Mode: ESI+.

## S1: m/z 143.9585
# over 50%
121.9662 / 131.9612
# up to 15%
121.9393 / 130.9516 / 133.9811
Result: Reads as inorganic or metal-containing ion. This scan alone may not settle the call. (p = 0.68). Retention 588 s.

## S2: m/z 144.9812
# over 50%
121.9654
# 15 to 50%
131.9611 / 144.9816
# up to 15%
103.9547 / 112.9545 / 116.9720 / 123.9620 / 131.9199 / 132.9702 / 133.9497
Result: Reads as inorganic or metal-containing ion. (p = 0.80). Retention 590 s.

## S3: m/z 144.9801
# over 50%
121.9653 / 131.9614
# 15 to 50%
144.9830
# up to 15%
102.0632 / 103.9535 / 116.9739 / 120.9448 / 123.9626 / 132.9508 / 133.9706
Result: Reads as inorganic or metal-containing ion. (p = 0.80). Retention 594 s.

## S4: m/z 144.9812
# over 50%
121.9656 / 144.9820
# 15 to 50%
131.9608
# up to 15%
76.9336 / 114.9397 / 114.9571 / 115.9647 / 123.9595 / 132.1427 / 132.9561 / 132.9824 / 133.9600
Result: Reads as inorganic or metal-containing ion. (p = 0.80). Retention 596 s.

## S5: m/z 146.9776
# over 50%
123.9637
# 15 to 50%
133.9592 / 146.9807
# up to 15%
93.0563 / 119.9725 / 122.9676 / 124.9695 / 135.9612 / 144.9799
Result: Reads as inorganic or metal-containing ion. (p = 0.80). Retention 597 s.

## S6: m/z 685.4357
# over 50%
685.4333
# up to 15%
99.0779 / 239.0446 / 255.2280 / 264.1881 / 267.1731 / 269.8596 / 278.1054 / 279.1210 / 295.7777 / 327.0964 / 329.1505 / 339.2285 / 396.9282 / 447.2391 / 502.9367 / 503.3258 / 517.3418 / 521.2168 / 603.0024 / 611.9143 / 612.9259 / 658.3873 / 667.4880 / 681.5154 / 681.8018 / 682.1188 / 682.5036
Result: Composition C42H63NaO4P+; not identified further. This ion alone may not settle the call. Retention 598 s.

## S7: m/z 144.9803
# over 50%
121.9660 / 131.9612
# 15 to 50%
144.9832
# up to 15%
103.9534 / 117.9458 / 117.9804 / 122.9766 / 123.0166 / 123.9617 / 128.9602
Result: Reads as inorganic or metal-containing ion. (p = 0.80). Retention 598 s.

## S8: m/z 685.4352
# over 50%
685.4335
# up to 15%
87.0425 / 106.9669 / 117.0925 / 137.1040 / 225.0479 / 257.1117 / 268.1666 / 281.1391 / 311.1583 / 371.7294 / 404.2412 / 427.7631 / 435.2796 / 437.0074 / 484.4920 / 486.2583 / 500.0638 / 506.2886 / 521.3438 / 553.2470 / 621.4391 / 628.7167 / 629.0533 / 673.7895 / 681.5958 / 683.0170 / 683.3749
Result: Composition C42H63NaO4P+; not identified further. This ion alone may not settle the call. Retention 599 s.

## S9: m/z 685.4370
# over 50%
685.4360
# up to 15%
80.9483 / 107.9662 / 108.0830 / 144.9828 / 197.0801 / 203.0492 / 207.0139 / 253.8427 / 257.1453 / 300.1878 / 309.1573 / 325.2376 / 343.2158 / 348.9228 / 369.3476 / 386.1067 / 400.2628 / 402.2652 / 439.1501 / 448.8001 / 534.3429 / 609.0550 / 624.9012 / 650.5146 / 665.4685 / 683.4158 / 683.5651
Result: Composition C42H63NaO4P+; not identified further. This ion alone may not settle the call. Retention 600 s.

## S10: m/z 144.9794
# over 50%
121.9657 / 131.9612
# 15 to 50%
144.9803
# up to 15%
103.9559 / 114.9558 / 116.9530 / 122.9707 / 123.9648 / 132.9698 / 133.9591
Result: Reads as inorganic or metal-containing ion. (p = 0.80). Retention 601 s.

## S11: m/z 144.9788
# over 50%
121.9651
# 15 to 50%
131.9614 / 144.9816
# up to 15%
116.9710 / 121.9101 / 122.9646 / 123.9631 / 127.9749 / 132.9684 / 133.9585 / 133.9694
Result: Reads as inorganic or metal-containing ion. (p = 0.80). Retention 605 s.

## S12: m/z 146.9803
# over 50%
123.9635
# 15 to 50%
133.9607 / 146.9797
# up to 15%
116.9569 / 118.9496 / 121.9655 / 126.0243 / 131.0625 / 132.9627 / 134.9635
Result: Reads as inorganic or metal-containing ion. (p = 0.80). Retention 607 s.

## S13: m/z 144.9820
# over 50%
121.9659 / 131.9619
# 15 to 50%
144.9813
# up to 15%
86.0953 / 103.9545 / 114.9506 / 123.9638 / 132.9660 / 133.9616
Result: Reads as inorganic or metal-containing ion. (p = 0.80). Retention 608 s.

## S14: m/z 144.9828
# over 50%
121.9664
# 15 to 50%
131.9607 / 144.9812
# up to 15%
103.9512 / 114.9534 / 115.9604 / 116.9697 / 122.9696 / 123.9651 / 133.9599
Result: Reads as inorganic or metal-containing ion. (p = 0.80). Retention 610 s.

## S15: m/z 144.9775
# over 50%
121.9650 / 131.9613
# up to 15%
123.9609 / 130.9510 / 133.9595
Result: Reads as inorganic or metal-containing ion. (p = 0.80). Retention 614 s.

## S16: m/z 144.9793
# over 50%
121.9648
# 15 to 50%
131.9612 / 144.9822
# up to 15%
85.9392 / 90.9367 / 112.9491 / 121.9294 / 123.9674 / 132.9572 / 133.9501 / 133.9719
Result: Reads as inorganic or metal-containing ion. (p = 0.80). Retention 619 s.

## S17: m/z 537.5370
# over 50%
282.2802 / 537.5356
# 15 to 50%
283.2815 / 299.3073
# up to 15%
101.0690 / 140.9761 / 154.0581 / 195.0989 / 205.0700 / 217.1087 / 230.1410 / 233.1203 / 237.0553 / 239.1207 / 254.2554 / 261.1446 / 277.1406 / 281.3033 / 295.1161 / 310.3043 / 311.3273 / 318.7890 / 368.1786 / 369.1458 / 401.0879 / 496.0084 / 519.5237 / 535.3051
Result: Ion formula probably C34H69N2O2+. This scan alone may not settle the call. Retention 620 s.

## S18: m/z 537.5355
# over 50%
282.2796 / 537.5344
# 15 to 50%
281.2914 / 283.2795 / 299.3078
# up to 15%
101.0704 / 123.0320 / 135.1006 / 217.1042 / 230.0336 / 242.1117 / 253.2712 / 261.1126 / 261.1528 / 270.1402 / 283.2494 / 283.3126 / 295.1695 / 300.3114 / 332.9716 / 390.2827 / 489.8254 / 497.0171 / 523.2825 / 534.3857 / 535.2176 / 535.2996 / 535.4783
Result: Ion formula probably C34H69N2O2+. This scan alone may not settle the call. (p = 0.87). Retention 621 s.
Possible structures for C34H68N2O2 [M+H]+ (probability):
- N-[2-(hexadecanoylamino)ethyl]hexadecanamide, CCCCCCCCCCCCCCCC(=O)NCCNC(=O)CCCCCCCCCCCCCCC: 22%
- 2-hexyl-N-[2-(2-hexyldecanoylamino)ethyl]decanamide, CCCCCCCCC(CCCCCC)C(=O)NCCNC(=O)C(CCCCCC)CCCCCCCC: 5%
- not listed: 73%
Annotated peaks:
- m/z 537.5344 precursor
- m/z 282.2796 C18H36NO+
- m/z 101.0704 C4H9N2O+

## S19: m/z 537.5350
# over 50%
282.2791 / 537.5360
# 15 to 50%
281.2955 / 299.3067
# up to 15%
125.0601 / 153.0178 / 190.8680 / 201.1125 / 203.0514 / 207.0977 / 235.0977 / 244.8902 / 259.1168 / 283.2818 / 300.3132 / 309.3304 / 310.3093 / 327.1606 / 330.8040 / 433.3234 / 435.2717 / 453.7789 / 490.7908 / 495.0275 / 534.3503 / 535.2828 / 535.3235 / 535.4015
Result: Ion formula probably C34H69N2O2+. This scan alone may not settle the call. (p = 0.90). Retention 622 s.
Possible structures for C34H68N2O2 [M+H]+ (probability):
- N-[2-(hexadecanoylamino)ethyl]hexadecanamide, CCCCCCCCCCCCCCCC(=O)NCCNC(=O)CCCCCCCCCCCCCCC: 33%
- 2-hexyl-N-[2-(2-hexyldecanoylamino)ethyl]decanamide, CCCCCCCCC(CCCCCC)C(=O)NCCNC(=O)C(CCCCCC)CCCCCCCC: 5%
- not listed: 62%
Annotated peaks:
- m/z 537.5360 precursor
- m/z 282.2791 C18H36NO+
- m/z 281.2955 C18H37N2+

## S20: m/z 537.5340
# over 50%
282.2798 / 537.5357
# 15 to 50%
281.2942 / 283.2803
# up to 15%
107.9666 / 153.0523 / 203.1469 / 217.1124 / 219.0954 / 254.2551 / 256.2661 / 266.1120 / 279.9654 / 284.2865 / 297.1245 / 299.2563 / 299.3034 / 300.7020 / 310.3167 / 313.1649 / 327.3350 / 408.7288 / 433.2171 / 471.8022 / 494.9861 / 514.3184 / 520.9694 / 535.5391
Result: [M+H]+ of C34H68N2O2; a weak lead is N-[2-(hexadecanoylamino)ethyl]hexadecanamide, CCCCCCCCCCCCCCCC(=O)NCCNC(=O)CCCCCCCCCCCCCCC or something close to it. Likely class: Fatty Acyls. (p = 0.68). Retention 623 s.
Possible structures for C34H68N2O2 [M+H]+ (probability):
- N-[2-(hexadecanoylamino)ethyl]hexadecanamide, CCCCCCCCCCCCCCCC(=O)NCCNC(=O)CCCCCCCCCCCCCCC: 68%
- not listed: 32%
Annotated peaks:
- m/z 537.5357 precursor
- m/z 327.3350 C20H43N2O+
- m/z 282.2798 C18H36NO+
- m/z 281.2942 C18H37N2+
